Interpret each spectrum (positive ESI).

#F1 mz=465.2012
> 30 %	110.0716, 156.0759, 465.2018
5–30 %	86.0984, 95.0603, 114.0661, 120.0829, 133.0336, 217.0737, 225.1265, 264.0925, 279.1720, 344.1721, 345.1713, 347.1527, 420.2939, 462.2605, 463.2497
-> Small ions: 156.0759 C6H10N3O2+, 95.0603 C5H7N2+. No confident formula. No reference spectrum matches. Retention 260 s.

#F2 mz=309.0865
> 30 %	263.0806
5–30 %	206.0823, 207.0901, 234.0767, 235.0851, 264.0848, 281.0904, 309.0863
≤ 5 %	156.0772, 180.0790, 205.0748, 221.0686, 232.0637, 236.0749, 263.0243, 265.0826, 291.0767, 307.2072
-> Mass differences fit CH2O2 to 263.0806. Likely Flazin, O=C(O)c1cc2c([nH]c3ccccc32)c(-c2ccc(CO)o2)n1 (C17H12N2O4, [M+H]+). Estimated probability 0.81. Retention 272 s.
Structure candidates for C17H12N2O4 [M+H]+, most likely first: Flazin, O=C(O)c1cc2c([nH]c3ccccc32)c(-c2ccc(CO)o2)n1 81% | other 19%

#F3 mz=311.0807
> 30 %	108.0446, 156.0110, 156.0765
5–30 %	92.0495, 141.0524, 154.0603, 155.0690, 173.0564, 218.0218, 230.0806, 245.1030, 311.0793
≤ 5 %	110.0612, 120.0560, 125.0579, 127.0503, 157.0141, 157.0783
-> Likely Sulfadimethoxine, COc1cc(NS(=O)(=O)c2ccc(N)cc2)nc(OC)n1 (C12H14N4O4S, [M+H]+). Class: Benzene and substituted derivatives. Estimated probability 0.79. Retention 264 s.
Structure candidates for C12H14N4O4S [M+H]+, most likely first: Sulfadimethoxine, COc1cc(NS(=O)(=O)c2ccc(N)cc2)nc(OC)n1 79% | sulphamoprine, COc1cc(OC)nc(NS(=O)(=O)c2ccc(N)cc2)n1 9% | Sulfadoxine, COc1ncnc(NS(=O)(=O)c2ccc(N)cc2)c1OC 5% | other 7%

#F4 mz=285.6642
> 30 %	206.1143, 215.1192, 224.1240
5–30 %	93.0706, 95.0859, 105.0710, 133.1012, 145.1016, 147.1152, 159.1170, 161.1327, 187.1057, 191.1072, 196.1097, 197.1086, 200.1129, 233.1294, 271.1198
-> No confident formula. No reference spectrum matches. Retention 316 s.

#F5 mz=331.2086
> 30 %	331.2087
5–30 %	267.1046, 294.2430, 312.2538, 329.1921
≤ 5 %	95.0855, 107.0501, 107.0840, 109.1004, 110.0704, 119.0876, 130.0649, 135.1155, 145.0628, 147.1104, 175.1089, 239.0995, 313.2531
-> Small ions: 130.0649 C9H8N+, 110.0704 C5H8N3+, 109.1004 C8H13+, 95.0855 C7H11+. Often a marker: 130.0649 (indole methylene), 110.0704 (histidine immonium); isomers are possible. No confident formula. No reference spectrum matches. Retention 256 s.

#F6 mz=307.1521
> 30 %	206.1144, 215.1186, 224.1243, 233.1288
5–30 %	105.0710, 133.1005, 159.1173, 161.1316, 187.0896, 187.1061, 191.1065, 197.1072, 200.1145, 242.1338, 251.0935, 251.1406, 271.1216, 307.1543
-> Small ions: 161.1316 C12H17+, 133.1005 C10H13+. No confident formula. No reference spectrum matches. Retention 309 s.

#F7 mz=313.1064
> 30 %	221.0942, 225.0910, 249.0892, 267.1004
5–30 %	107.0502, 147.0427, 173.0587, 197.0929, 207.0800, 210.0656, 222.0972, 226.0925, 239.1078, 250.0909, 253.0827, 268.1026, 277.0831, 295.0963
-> Mass differences fit H2O to 295.0963, CH2O2 to 267.1004. Ion C18H17O5+, likely [M+H]+ of C18H16O5; structure open. A better scan would help confirm this. Estimated probability 0.81. Retention 248 s.

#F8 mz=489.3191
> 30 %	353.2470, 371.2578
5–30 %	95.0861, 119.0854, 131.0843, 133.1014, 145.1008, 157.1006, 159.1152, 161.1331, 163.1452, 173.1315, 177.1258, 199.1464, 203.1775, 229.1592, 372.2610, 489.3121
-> Small ions: 173.1315 C13H17+, 161.1331 C12H17+, 157.1006 C12H13+, 133.1014 C10H13+, 119.0854 C9H11+. No confident formula. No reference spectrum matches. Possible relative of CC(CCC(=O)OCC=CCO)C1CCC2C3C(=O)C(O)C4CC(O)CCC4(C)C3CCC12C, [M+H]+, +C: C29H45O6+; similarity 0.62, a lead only. Retention 292 s.

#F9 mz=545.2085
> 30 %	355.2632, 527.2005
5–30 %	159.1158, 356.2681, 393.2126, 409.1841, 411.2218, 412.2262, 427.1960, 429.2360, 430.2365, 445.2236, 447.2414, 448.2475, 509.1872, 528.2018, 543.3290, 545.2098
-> Mass differences fit 2 H2O to 509.1872. Tentative formulas, best first: C23H37N4O7S2+ (score 0.08, explains 84%). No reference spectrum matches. Retention 297 s.

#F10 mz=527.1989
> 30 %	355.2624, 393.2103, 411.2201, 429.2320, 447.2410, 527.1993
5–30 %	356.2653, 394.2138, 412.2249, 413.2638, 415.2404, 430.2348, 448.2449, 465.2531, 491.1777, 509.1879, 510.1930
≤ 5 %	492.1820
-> Mass differences fit H2O to 509.1879, 2 H2O to 491.1777, SO3 to 447.2410. Tentative formulas, best first: C23H35N4O6S2+ (score 0.13, explains 78%). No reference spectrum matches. Retention 300 s.

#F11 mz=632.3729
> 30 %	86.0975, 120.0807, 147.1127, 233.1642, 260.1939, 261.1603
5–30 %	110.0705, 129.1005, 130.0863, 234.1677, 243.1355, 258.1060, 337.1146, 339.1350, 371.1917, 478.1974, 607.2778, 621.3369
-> Small ions: 147.1127 C6H15N2O2+, 130.0863 C6H12NO2+, 120.0807 C8H10N+, 110.0705 C5H8N3+. Often a marker: 120.0807 (phenylalanine immonium), 110.0705 (histidine immonium); isomers are possible. No confident formula. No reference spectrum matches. Retention 282 s.

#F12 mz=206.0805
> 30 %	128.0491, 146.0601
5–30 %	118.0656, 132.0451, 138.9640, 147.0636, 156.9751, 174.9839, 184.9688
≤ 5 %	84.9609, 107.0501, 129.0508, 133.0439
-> Mass differences fit C2H4O2 to 146.0601. Tentative composition C11H12NO3+. A better scan would help confirm this. Estimated probability 0.72. Retention 245 s.

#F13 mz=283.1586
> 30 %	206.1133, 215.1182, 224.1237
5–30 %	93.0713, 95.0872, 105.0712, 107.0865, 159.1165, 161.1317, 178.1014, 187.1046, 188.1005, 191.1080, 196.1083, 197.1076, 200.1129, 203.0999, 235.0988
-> Small ions: 159.1165 C12H15+. No confident formula. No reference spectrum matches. Retention 317 s.

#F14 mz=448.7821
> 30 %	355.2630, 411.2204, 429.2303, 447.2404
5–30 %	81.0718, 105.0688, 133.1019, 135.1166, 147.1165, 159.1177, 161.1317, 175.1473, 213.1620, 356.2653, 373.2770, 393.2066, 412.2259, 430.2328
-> Small ions: 161.1317 C12H17+, 147.1165 C11H15+, 135.1166 C10H15+. No confident formula. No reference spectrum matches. Retention 314 s.

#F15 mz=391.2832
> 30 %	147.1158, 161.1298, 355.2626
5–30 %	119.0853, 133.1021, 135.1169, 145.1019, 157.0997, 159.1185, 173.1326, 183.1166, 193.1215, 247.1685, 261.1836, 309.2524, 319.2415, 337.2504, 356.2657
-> Mass differences fit 2 H2O to 355.2626, 3 H2O to 337.2504. Ion C24H39O4+, likely [M+H]+ of C24H38O4; structure open. Estimated probability 0.77. Retention 305 s.
Structure candidates, most likely first: CC(CCC(=O)O)C1CCC2C3CC(=O)C4CC(O)CCC4(C)C3CCC12C as [M+H]+ 16% | 3beta,7beta-Dihydroxychol-5-en-24-oic Acid, CC(CCC(=O)O)C1CCC2C3C(O)C=C4CC(O)CCC4(C)C3CCC12C as [M+H]+ 6% | Muricholic acid, CC(CCC(=O)O)C1CCC2C3C(O)C(O)C4CC(O)CCC4(C)C3CCC12C as [M+H-H2O]+ 4% | 12alpha-hydroxy-3-oxo-5beta-cholan-24-oate, CC(CCC(=O)O)C1CCC2C3CCC4CC(=O)CCC4(C)C3CC(O)C12C as [M+H]+ 4% | other 70%

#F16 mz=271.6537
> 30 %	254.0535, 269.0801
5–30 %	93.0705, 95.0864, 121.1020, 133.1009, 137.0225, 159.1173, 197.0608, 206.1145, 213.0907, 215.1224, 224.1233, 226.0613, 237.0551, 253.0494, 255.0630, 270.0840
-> No confident formula. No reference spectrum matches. Retention 310 s.

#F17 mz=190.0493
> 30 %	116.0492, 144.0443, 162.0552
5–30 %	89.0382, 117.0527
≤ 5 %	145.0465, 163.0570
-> Mass differences fit CO to 162.0552, CH2O2 to 144.0443, C2H2O3 to 116.0492. Tentatively Kynurenic acid, O=C(O)c1cc(=O)c2ccccc2[nH]1 or a related isomer (C10H7NO3, [M+H]+). Estimated probability 0.51. Retention 239 s.
Structure candidates for C10H7NO3 [M+H]+, most likely first: Kynurenic acid, O=C(O)c1cc(=O)c2ccccc2[nH]1 38% | 8-hydroxy-2-quinolinecarboxylic acid, O=C(O)c1ccc2cccc(O)c2n1 5% | other 57%

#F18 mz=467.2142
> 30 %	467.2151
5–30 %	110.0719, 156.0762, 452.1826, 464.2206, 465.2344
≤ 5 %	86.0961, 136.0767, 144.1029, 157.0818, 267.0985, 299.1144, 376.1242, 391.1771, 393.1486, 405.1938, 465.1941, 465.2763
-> Tentative composition C24H32N2NaO6+. This ion alone may not settle the call. Retention 251 s.

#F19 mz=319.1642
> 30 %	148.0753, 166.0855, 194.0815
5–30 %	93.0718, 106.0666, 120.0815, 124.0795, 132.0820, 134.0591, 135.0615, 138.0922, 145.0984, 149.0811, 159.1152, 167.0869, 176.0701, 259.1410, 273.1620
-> Ion C17H23N2O4+, likely [M+H]+ of C17H22N2O4; structure open. Estimated probability 0.86. Retention 256 s.

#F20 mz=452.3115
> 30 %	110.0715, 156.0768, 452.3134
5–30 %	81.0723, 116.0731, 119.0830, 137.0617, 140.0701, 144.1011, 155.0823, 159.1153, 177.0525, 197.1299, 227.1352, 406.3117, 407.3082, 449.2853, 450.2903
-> Ion C24H42N3O5+, likely [M+H]+ of C24H41N3O5; structure open. Estimated probability 0.73. Retention 284 s.
Structure candidates for C24H41N3O5 [M+H]+, most likely first: O=C(O)CCCCCCCCCCCCCCCCC(=O)NC(Cc1cnc[nH]1)C(=O)O (in silico) 17% | other 83%

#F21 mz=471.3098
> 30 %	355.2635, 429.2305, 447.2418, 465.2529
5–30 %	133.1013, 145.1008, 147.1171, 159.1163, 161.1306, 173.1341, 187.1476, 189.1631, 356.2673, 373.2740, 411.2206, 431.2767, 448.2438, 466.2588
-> Tentative composition C29H43O5+. This spectrum alone may not be enough to confirm it. Some main peaks are unassigned, so the spectrum may be mixed. Retention 318 s.

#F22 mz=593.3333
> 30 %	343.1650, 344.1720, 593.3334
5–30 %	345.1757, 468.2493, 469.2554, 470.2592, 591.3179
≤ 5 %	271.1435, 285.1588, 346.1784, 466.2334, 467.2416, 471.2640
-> Ion C33H45N4O6+, likely [M+H]+ of C33H44N4O6; structure open. Class: Tetrapyrroles and derivatives. Estimated probability 0.88. Retention 272 s.
Structure candidates for C33H44N4O6 [M+H]+, most likely first: CCC1=C(C)C(=O)NC1CC1=NC(=Cc2[nH]c(CC3NC(=O)C(CC)C3C)c(C)c2CCC(=O)O)C(CCC(=O)O)=C1C (in silico) 12% | CCC=C(C)C(Cc1[nH]c(C=C2N=C(CC3NC(=O)C(C)=C3CC)C(C)=C2CCC(=O)O)c(CCC(=O)O)c1C)NC=O 4% | other 84%

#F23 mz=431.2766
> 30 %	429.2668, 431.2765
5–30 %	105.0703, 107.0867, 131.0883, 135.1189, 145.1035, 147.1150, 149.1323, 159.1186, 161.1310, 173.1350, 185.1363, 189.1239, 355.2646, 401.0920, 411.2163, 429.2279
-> Tentative composition C24H40NaO5+. Retention 320 s.

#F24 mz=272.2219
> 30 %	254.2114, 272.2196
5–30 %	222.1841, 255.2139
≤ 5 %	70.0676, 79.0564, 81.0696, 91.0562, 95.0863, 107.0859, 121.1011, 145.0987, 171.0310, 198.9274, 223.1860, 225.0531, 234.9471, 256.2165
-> Mass differences fit H2O to 254.2114. [M+H]+ of C15H29NO3; best candidate, uncertain: COC(=O)CCCCCCCC1CCC(O)C(C)N1. Estimated probability 0.53. Retention 243 s.
Structure candidates for C15H29NO3 [M+H]+, most likely first: COC(=O)CCCCCCCC1CCC(O)C(C)N1 53% | other 47%

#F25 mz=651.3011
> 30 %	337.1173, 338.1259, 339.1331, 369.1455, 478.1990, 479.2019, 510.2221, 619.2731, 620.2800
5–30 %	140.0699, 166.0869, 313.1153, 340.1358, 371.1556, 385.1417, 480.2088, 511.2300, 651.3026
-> Mass differences fit CH4O to 619.2731. Ion C34H43N4O9+, likely [M+H]+ of C34H42N4O9; structure open. Class: Tetrapyrroles and derivatives. Estimated probability 0.88. Retention 253 s.
Structure candidates for C34H42N4O9 [M+H]+, most likely first: COC(=O)C1C(=O)c2c([nH]c(CC3NC(=O)C(C)=C3CCO)c2C)C1c1[nH]c(CC2NC(=O)C(CCO)=C2C)c(C)c1CCC(=O)O (in silico) 17% | other 83%

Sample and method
Species: Mus musculus
MS platform: maXis
Study design: Untargeted LC-MS/MS metabolomics of mouse samples from a study of type I and type II natural killer T cells in non-alcoholic steatohepatitis.
Preparation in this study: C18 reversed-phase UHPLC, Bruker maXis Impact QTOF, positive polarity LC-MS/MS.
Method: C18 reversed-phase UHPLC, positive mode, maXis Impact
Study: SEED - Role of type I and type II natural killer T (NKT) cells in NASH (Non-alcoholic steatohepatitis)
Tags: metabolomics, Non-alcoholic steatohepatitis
